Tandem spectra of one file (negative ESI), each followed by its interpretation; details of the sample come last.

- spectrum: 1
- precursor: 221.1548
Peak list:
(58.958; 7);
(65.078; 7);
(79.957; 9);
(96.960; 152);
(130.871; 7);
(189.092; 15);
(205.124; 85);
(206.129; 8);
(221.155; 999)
Ion C14H21O2-, likely [M-H]- of C14H22O2; structure open.

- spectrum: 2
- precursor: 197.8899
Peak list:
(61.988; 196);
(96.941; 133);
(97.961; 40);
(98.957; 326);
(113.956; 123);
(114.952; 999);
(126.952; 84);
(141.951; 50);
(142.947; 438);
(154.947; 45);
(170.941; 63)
Likely inorganic or metal-containing ion. Confidence 0.80.

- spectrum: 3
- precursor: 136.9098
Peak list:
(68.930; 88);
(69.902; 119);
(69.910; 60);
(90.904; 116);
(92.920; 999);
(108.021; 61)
Mass differences fit CO2 to 92.920, CH2O2 to 90.904.

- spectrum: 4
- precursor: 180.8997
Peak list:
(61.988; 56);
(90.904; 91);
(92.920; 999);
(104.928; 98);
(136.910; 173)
Likely inorganic or metal-containing ion. Confidence 0.80.

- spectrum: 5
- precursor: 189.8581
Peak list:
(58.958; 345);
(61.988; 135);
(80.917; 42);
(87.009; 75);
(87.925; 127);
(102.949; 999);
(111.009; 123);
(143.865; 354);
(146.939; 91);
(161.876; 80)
Likely inorganic or metal-containing ion. Confidence 0.80.

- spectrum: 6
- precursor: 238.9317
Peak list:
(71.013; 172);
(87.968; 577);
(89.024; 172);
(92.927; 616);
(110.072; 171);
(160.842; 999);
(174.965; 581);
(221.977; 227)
Likely inorganic or metal-containing ion. Confidence 0.65.

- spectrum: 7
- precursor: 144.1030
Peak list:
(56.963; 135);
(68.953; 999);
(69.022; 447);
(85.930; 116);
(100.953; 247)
Ion formula probably C7H14NO2-. Much of the strong signal is not assigned to this ion.

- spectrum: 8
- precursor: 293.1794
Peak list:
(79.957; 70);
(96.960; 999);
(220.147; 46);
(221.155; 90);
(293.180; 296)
Tentatively Myristyl sulfate, CCCCCCCCCCCCCCOS(=O)(=O)O or a related isomer (C14H30O4S, [M-H]-). Confidence 0.51.
Fragment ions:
  m/z 293.180 C14H29O4S- precursor
  m/z 221.155 C14H21O2-
  m/z 96.960 HO4S-
Structure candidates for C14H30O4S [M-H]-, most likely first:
  Myristyl sulfate, CCCCCCCCCCCCCCOS(=O)(=O)O (0.51)
  sodium-tetradecyl-sulfate, CCCCC(CC)CCC(CC(C)C)OS(=O)(=O)O (0.11)
  other (0.38)

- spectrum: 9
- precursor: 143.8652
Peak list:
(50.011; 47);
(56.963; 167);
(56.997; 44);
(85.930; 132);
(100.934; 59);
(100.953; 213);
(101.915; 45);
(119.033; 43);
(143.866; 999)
Likely inorganic or metal-containing ion. Confidence 0.65.

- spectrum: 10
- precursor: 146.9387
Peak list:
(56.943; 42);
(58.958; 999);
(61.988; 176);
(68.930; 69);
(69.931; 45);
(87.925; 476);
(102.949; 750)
Likely inorganic or metal-containing ion. Confidence 0.80.

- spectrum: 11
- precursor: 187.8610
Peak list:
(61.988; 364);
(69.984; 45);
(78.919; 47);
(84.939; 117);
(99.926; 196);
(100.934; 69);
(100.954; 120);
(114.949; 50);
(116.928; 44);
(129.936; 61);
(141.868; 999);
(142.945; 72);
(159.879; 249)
Likely inorganic or metal-containing ion. Confidence 0.80.

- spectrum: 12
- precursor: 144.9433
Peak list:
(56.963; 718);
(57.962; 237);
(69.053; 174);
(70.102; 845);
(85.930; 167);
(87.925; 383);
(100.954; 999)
Likely inorganic or metal-containing ion. Confidence 0.65.

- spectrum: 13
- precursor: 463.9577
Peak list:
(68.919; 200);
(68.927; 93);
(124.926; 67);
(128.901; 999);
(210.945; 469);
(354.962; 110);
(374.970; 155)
Likely inorganic or metal-containing ion. Confidence 0.80.

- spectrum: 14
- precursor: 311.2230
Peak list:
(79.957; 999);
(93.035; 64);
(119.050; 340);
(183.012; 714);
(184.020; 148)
Ion formula probably C18H31O4-. This spectrum alone may not be enough to confirm it. Much of the strong signal is not assigned to this ion.

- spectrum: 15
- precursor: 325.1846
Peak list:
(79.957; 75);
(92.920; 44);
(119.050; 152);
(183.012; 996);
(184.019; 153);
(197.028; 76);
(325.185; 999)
Tentatively 4-dodecan-6-ylbenzenesulfonic acid, CCCCCCC(CCCCC)c1ccc(S(=O)(=O)O)cc1 or a related isomer (C18H30O3S, [M-H]-). Confidence 0.52.
Fragment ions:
  m/z 325.185 C18H29O3S- precursor
  m/z 197.028 C9H9O3S-
  m/z 184.019 C8H8O3S-•
  m/z 183.012 C8H7O3S-
  m/z 119.050 C8H7O-
Structure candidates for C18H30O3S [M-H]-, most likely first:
  4-dodecan-3-ylbenzenesulfonic acid, CCCCCCCCCC(CC)c1ccc(S(=O)(=O)O)cc1 (0.30)
  4-dodecan-2-ylbenzenesulfonic acid, CCCCCCCCCCC(C)c1ccc(S(=O)(=O)O)cc1 (0.09)
  4-dodecan-6-ylbenzenesulfonic acid, CCCCCCC(CCCCC)c1ccc(S(=O)(=O)O)cc1 (0.03)
  4-(4,6,8-trimethylnonan-3-yl)benzenesulfonic acid, CCC(c1ccc(S(=O)(=O)O)cc1)C(C)CC(C)CC(C)C (0.03)
  other (0.55)
